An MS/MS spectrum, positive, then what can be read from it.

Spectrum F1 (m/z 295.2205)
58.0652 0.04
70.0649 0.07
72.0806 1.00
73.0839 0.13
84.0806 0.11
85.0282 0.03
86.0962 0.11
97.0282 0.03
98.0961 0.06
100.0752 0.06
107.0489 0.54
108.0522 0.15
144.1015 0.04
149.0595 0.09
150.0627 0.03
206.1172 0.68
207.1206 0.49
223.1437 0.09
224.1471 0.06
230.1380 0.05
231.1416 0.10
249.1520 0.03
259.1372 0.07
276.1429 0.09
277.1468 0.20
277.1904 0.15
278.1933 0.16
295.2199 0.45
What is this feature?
Tentative composition C16H28N3O2+. The selected precursor is its M+1 isotope peak. Estimated probability 0.65. Elutes at 1.1 min.

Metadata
Sample origin: Mus musculus
Mass spectrometer: Q Exactive
Preparation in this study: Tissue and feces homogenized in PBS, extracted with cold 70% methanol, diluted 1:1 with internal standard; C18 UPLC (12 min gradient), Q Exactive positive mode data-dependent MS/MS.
Extract: 70% methanol
Genotype: wild type
Material: feces
Title: BAAT knockout mouse metabolome
MassIVE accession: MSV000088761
